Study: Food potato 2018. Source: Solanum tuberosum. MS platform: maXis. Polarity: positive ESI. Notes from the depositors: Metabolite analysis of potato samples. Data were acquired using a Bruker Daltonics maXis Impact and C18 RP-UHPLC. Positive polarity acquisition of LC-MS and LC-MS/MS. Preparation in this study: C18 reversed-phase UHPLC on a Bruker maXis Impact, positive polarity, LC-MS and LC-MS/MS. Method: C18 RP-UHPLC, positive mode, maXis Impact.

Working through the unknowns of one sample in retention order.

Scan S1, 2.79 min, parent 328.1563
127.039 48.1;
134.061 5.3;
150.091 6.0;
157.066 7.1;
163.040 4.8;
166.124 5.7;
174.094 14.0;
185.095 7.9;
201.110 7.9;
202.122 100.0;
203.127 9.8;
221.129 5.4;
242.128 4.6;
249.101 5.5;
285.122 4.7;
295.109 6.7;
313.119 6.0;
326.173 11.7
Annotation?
C19H22NO4+; most likely C19H21NO4 as [M+H]+. No structure assigned. A better scan would help confirm this.
Chance of each structure for C19H21NO4 [M+H]+: CCN(CC)c1ccc(C=CC(=O)C2C(=O)C=C(C)OC2=O)cc1 0.11 | not listed 0.89
Peak assignments: 127.039 C6H7O3+ | 150.091 C9H12NO+ | 157.066 C11H9O+ | 163.040 C9H7O3+ | 185.095 C13H13O+ | 202.122 C13H16NO+

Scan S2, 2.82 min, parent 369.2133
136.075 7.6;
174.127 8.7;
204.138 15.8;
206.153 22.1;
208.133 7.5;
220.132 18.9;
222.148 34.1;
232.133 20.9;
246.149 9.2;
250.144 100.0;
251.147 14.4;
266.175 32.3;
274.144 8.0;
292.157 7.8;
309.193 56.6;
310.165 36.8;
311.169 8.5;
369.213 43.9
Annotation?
Mass differences fit C2H4O2 to 309.193. Fragments with one fitting formula: 174.127 C12H16N+. Candidate ion formulas, none certain: C17H29N4O5+ (score 0.08, explains 97%). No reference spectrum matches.

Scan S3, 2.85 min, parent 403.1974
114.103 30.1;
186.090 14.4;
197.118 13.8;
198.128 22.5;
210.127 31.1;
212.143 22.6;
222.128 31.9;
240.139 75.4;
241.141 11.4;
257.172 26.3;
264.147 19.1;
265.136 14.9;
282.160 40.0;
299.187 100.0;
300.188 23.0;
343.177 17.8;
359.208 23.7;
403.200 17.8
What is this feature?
Mass differences fit CO2 to 359.208. Formula: undetermined. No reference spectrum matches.

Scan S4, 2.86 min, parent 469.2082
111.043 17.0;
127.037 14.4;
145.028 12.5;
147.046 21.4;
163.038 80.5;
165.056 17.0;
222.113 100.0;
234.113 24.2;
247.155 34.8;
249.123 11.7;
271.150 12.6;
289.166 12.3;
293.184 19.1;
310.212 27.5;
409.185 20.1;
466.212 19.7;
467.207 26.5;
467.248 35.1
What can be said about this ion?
Best ion formula, uncertain: C24H29N4O6+.
Peak assignments: 111.043 C6H7O2+ | 127.037 C4H5N3O2+• | 145.028 C9H5O2+ | 163.038 C9H7O3+ | 165.056 C9H9O3+ | 222.113 C12H16NO3+ | 234.113 C13H16NO3+ | 249.123 C13H17N2O3+ | 289.166 C15H21N4O2+ | 293.184 C16H25N2O3+ | 409.185 C22H25N4O4+ (C2H4O2 lost)

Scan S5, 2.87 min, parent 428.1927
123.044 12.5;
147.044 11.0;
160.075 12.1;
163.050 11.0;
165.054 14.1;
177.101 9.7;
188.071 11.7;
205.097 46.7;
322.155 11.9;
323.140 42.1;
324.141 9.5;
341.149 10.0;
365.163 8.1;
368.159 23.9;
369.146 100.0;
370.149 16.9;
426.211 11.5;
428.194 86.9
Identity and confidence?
Best ion formula, uncertain: C21H26N5O5+.
Peak assignments: 123.044 C7H7O2+ | 147.044 C9H7O2+ | 160.075 C10H10NO+ | 163.050 C8H7N2O2+ | 165.054 C9H9O3+ | 177.101 C10H13N2O+ | 188.071 C11H10NO2+ | 205.097 C11H13N2O2+ | 322.155 C19H20N3O2+ | 323.140 C19H19N2O3+ | 341.149 C19H21N2O4+ (C2H5N3O lost) | 365.163 C20H21N4O3+ (CH5NO2 lost) | 368.159 C20H22N3O4+ (CH4N2O lost) | 369.146 C20H21N2O5+ (CH5N3 lost) | 428.194 C21H26N5O5+ (precursor)

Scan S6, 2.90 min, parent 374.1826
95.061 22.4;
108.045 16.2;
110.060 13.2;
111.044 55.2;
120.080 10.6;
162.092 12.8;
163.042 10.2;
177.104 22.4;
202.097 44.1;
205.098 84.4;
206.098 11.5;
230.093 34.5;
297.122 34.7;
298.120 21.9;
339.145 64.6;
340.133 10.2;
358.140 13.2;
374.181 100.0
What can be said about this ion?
Best ion formula, uncertain: C18H24N5O4+.
Peak assignments: 95.061 C5H7N2+ | 108.045 C6H6NO+ | 110.060 C6H8NO+ | 111.044 C6H7O2+ | 120.080 C8H10N+ | 162.092 C10H12NO+ | 202.097 C11H12N3O+ | 205.098 C11H13N2O2+ | 230.093 C12H12N3O2+ | 297.122 C17H17N2O3+ (CH7N3O lost) | 339.145 C18H19N4O3+ (H2O + NH3 lost) | 374.181 C18H24N5O4+ (precursor)

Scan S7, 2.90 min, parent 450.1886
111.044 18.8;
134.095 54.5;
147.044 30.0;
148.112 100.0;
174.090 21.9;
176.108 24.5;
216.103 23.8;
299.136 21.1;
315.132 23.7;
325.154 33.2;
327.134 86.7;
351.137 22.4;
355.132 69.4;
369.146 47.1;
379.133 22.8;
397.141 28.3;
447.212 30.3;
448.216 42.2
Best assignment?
Best ion formula, uncertain: C21H28N3O8+. This ion alone may not settle the call.
Peak assignments: 111.044 C6H7O2+ | 134.095 C9H12N+ | 147.044 C9H7O2+ | 148.112 C10H14N+ | 174.090 C11H12NO+ | 299.136 C14H21NO6+• | 315.132 C17H19N2O4+ | 325.154 C19H21N2O3+ | 327.134 C18H19N2O4+ | 369.146 C20H21N2O5+ (CH7NO3 lost) | 397.141 C21H21N2O6+ (2 H2O + NH3 lost)

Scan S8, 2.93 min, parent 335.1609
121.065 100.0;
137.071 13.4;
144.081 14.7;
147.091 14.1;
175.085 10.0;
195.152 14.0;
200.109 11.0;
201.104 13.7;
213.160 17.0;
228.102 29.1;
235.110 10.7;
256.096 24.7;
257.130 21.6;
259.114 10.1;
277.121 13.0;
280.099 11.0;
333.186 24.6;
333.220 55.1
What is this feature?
Fragments with one fitting formula: 147.091 C9H11N2+, 144.081 C10H10N+. Formula: undetermined. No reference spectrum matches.

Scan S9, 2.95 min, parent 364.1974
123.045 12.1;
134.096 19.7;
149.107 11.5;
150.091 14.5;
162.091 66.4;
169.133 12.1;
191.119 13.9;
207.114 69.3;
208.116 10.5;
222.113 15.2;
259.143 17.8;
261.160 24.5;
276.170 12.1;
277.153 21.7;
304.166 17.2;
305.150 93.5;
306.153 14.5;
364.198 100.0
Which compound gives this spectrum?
Best ion formula, uncertain: C17H26N5O4+. A better scan would help confirm this.
Peak assignments: 123.045 C7H7O2+ | 134.096 C9H12N+ | 149.107 C9H13N2+ | 150.091 C9H12NO+ | 162.091 C10H12NO+ | 169.133 C9H17N2O+ | 207.114 C11H15N2O2+ | 222.113 C12H16NO3+ | 259.143 C15H19N2O2+ | 261.160 C15H21N2O2+ | 276.170 C15H22N3O2+ (C2H4N2O2 lost) | 277.153 C15H21N2O3+ (C2H5N3O lost) | 304.166 C16H22N3O3+ (CH4N2O lost) | 305.150 C16H21N2O4+ (CH5N3 lost) | 364.198 C17H26N5O4+ (precursor)

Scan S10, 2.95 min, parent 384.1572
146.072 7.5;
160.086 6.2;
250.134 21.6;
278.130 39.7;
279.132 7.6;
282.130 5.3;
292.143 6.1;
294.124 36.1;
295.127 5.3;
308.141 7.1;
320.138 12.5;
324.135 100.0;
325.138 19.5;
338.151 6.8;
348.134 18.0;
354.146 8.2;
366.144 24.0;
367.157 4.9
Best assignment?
Best ion formula, uncertain: C20H22N3O5+.
Peak assignments: 160.086 C9H10N3+ | 250.134 C16H16N3+ | 292.143 C18H18N3O+ (C2H4O4 lost) | 320.138 C19H18N3O2+ (CH2O2 + H2O lost) | 324.135 C18H18N3O3+ (C2H4O2 lost) | 338.151 C19H20N3O3+ (CH2O2 lost) | 348.134 C20H18N3O3+ (2 H2O lost) | 354.146 C19H20N3O4+ (CH2O lost) | 366.144 C20H20N3O4+ (H2O lost)

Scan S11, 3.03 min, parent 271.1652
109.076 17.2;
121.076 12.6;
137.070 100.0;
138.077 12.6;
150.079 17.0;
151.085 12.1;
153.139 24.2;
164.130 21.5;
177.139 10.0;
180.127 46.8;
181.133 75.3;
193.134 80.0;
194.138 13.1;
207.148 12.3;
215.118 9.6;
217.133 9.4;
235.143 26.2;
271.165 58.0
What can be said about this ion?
Mass differences fit 2 H2O to 235.143, CH2O2 + H2O to 207.148. Candidate ion formulas, none certain: C13H23N2O4+ (score 0.87, explains 93%). The first would be C13H22N2O4 as [M+H]+. If C13H23N2O4+: fragments: 235.143 C13H19N2O2+, 217.133 C13H17N2O+, 207.148 C12H19N2O+, 193.134 C11H17N2O+, 181.133 C10H17N2O+, 177.139 C11H17N2+, 153.139 C9H17N2+, 137.070 C7H9N2O+, 121.076 C7H9N2+, 109.076 C6H9N2+. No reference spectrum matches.

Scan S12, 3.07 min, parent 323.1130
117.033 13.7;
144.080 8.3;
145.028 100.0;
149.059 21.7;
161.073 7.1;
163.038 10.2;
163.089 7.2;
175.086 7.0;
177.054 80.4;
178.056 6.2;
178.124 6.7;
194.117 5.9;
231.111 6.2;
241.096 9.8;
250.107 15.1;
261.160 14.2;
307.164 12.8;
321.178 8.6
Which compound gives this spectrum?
C16H19O7+; most likely C16H18O7 as [M+H]+. No structure assigned. Likely class: Cinnamic acids and derivatives.
Peak assignments: 117.033 C8H5O+ | 145.028 C9H5O2+ | 149.059 C9H9O2+ | 163.038 C9H7O3+ | 177.054 C10H9O3+

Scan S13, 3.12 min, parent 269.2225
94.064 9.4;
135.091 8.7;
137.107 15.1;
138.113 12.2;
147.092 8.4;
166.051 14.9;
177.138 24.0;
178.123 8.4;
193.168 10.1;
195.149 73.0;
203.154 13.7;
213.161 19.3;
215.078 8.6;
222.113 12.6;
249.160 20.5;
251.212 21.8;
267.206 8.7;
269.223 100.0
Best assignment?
C15H29N2O2+; most likely C15H28N2O2 as [M+H]+. No structure assigned.
Peak assignments: 94.064 C6H8N+ | 135.091 C8H11N2+ | 137.107 C8H13N2+ | 147.092 C9H11N2+ | 195.149 C11H19N2O+ (C4H10O lost) | 203.154 C13H19N2+ (C2H10O2 lost) | 213.161 C11H21N2O2+ (C4H8 lost) | 251.212 C15H27N2O+ (H2O lost) | 269.223 C15H29N2O2+ (precursor)

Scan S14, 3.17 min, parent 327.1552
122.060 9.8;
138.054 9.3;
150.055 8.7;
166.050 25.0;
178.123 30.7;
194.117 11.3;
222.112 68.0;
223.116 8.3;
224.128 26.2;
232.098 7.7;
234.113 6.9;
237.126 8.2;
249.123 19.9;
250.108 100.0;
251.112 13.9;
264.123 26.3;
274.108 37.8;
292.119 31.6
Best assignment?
C15H23N2O6+; most likely C15H22N2O6 as [M+H]+. No structure assigned.
Peak assignments: 122.060 C7H8NO+ | 138.054 C7H8NO2+ | 150.055 C8H8NO2+ | 166.050 C8H8NO3+ | 178.123 C11H16NO+ | 194.117 C11H16NO2+ | 222.112 C12H16NO3+ | 224.128 C12H18NO3+ | 232.098 C13H14NO3+ (C2H9NO3 lost) | 234.113 C13H16NO3+ (C2H7NO3 lost) | 249.123 C13H17N2O3+ (C2H6O3 lost) | 250.108 C13H16NO4+ (C2H7NO2 lost) | 264.123 C14H18NO4+ (CH5NO2 lost) | 274.108 C15H16NO4+ (2 H2O + NH3 lost) | 292.119 C15H18NO5+ (H2O + NH3 lost)

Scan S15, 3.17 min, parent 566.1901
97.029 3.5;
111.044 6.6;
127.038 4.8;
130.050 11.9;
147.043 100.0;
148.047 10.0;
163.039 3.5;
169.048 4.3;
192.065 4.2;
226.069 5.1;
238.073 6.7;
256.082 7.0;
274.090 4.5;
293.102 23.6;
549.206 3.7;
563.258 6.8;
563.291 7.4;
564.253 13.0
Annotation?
Best ion formula, uncertain: C26H32NO13+.
Peak assignments: 111.044 C6H7O2+ | 127.038 C6H7O3+ | 130.050 C5H8NO3+ | 147.043 C9H7O2+ | 169.048 C8H9O4+ | 192.065 C10H10NO3+ | 226.069 C10H12NO5+ | 256.082 C11H14NO6+ | 274.090 C11H16NO7+ | 293.102 C15H17O6+

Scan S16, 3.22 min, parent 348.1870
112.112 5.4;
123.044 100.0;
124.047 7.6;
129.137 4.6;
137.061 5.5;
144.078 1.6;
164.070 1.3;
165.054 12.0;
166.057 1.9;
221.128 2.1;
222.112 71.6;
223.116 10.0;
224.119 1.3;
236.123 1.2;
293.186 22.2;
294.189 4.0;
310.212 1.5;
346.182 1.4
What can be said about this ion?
Fragments with one fitting formula: 137.061 C8H9O2+, 112.112 C7H14N+. Formula: undetermined. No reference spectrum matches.

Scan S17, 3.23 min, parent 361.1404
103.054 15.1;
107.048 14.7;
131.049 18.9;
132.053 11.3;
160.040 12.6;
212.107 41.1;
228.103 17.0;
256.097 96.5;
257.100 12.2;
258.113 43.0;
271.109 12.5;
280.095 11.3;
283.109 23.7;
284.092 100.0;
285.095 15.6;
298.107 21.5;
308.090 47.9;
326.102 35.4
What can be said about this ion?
C18H21N2O6+; most likely C18H20N2O6 as [M+H]+. No structure assigned.
Peak assignments: 103.054 C8H7+ | 107.048 C7H7O+ | 131.049 C9H7O+ | 160.040 C9H6NO2+ | 212.107 C14H14NO+ | 228.103 C14H14NO2+ | 256.097 C15H14NO3+ | 258.113 C15H16NO3+ | 271.109 C15H15N2O3+ (C3H6O3 lost) | 280.095 C17H14NO3+ (CH7NO3 lost) | 284.092 C16H14NO4+ (C2H7NO2 lost) | 298.107 C17H16NO4+ (CH5NO2 lost) | 308.090 C18H14NO4+ (2 H2O + NH3 lost) | 326.102 C18H16NO5+ (H2O + NH3 lost)

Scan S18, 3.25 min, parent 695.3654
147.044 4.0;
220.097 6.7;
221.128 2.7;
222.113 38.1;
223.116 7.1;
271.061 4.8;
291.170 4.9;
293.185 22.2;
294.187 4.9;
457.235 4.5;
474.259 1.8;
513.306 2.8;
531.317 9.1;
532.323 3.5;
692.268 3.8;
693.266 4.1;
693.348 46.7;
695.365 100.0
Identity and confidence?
C37H51N4O9+; most likely C37H50N4O9 as [M+H]+. No structure assigned.
Chance of each structure for C37H50N4O9 [M+H]+: O=C(CCc1ccc(O)c(O)c1)NCCCNCCCCN(CCCNC(=O)CCc1ccc(O)c(O)c1)C(=O)CCc1ccc(O)c(O)c1 (in silico) 0.18 | NCCCN(CCCCN(CCCNC(=O)CCc1ccc(O)c(O)c1)C(=O)CCc1ccc(O)c(O)c1)C(=O)CCc1ccc(O)c(O)c1 0.17 | NCCCNCCCCNCCC(C(=O)CCc1ccc(O)c(O)c1)N(C(=O)CCc1ccc(O)c(O)c1)C(=O)CCc1ccc(O)c(O)c1 0.05 | not listed 0.60
Peak assignments: 147.044 C9H7O2+ | 220.097 C12H14NO3+ | 221.128 C12H17N2O2+ | 222.113 C12H16NO3+ | 291.170 C16H23N2O3+ | 293.185 C16H25N2O3+ | 695.365 C37H51N4O9+ (precursor)

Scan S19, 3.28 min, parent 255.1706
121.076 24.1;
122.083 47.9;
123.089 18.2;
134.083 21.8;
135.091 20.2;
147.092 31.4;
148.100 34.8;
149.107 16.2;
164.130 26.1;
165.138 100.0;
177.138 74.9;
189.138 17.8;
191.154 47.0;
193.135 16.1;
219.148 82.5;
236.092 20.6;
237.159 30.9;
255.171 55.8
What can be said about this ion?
C13H23N2O3+; most likely C13H22N2O3 as [M+H]+. No structure assigned.
Peak assignments: 121.076 C7H9N2+ | 122.083 C7H10N2+• | 134.083 C8H10N2+• | 135.091 C8H11N2+ | 148.100 C9H12N2+• | 149.107 C9H13N2+ | 164.130 C10H16N2+• | 165.138 C10H17N2+ (C3H6O3 lost) | 177.138 C11H17N2+ (C2H6O3 lost) | 189.138 C12H17N2+ (CH6O3 lost) | 191.154 C12H19N2+ (CH2O2 + H2O lost) | 219.148 C13H19N2O+ (2 H2O lost) | 237.159 C13H21N2O2+ (H2O lost) | 255.171 C13H23N2O3+ (precursor)

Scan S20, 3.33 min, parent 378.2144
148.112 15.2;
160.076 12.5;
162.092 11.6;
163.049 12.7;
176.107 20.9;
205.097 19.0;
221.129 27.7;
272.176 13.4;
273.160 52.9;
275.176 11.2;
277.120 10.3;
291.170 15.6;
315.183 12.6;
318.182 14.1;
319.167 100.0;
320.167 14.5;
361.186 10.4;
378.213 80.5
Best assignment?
C18H28N5O4+; most likely C18H27N5O4 as [M+H]+. No structure assigned. A better scan would help confirm this.
Peak assignments: 148.112 C10H14N+ | 160.076 C10H10NO+ | 162.092 C10H12NO+ | 163.049 C8H7N2O2+ | 176.107 C11H14NO+ | 205.097 C11H13N2O2+ | 221.129 C12H17N2O2+ | 272.176 C16H22N3O+ | 273.160 C16H21N2O2+ | 275.176 C16H23N2O2+ | 277.120 C17H15N3O+• | 291.170 C16H23N2O3+ (C2H5N3O lost) | 315.183 C17H23N4O2+ (CH5NO2 lost) | 318.182 C17H24N3O3+ (CH4N2O lost) | 319.167 C17H23N2O4+ (CH5N3 lost) | 361.186 C18H25N4O4+ (NH3 lost) | 378.213 C18H28N5O4+ (precursor)

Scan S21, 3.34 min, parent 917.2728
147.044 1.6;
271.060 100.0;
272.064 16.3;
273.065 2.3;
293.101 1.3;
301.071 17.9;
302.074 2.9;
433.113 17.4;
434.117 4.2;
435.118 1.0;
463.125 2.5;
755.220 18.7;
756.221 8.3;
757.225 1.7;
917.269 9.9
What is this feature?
C43H49O22+; most likely C43H49O22 as [M]+. No structure assigned. Likely class: Flavonoids.
Chance of each structure for C43H49O22 [M]+: Pelargonidin 3-(4'''-feruloylrutinoside)-5-glucoside, COc1cc(C=CC(=O)OC2C(C)OC(OCC3OC(Oc4cc5c(OC6OC(CO)C(O)C(O)C6O)cc(O)cc5[o+]c4-c4ccc(O)cc4)C(O)C(O)C3O)C(O)C2O)ccc1O 0.27 | not listed 0.73
Peak assignments: 271.060 C15H11O5+ | 301.071 C16H13O6+ | 433.113 C21H21O10+ | 917.269 C43H49O22+ (precursor)

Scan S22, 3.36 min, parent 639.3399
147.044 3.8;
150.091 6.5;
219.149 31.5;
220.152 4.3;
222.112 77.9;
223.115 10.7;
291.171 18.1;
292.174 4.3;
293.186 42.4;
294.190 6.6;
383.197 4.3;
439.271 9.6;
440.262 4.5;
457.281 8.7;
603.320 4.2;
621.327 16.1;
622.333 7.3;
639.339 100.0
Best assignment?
Best ion formula, uncertain: C34H47N4O8+.
Peak assignments: 147.044 C9H7O2+ | 150.091 C9H12NO+ | 219.149 C13H19N2O+ | 222.112 C12H16NO3+ | 291.171 C16H23N2O3+ | 293.186 C16H25N2O3+ | 440.262 C23H38NO7+ | 603.320 C34H43N4O6+ (2 H2O lost) | 621.327 C34H45N4O7+ (H2O lost) | 639.339 C34H47N4O8+ (precursor)

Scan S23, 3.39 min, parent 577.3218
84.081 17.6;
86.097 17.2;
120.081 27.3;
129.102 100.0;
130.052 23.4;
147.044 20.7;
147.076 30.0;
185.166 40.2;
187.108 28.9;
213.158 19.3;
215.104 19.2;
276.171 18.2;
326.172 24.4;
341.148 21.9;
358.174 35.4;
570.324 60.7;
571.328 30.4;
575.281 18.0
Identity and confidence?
Fragments with one fitting formula: 120.081 C8H10N+, 86.097 C5H12N+, 84.081 C5H10N+. Possible markers: 120.081 (phenylalanine immonium), 86.097 (leucine or isoleucine immonium), 84.081 (lysine or pipecolate immonium). Formula: undetermined. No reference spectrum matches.

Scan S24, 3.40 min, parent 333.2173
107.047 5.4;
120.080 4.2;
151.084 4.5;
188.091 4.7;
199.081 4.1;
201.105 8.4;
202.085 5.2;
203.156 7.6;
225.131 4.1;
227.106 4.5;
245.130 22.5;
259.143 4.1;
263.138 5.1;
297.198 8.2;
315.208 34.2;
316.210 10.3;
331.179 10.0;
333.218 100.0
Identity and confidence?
C19H29N2O3+; most likely C19H28N2O3 as [M+H]+. No structure assigned.

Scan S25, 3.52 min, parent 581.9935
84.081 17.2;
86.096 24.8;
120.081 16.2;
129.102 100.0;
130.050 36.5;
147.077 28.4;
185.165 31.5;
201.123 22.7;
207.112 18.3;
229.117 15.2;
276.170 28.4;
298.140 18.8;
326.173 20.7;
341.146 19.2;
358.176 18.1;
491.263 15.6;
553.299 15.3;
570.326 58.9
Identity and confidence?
Fragments with one fitting formula: 130.050 C5H8NO3+, 120.081 C8H10N+, 86.096 C5H12N+, 84.081 C5H10N+. Possible markers: 120.081 (phenylalanine immonium), 86.096 (leucine or isoleucine immonium), 84.081 (lysine or pipecolate immonium). Formula: undetermined. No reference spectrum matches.
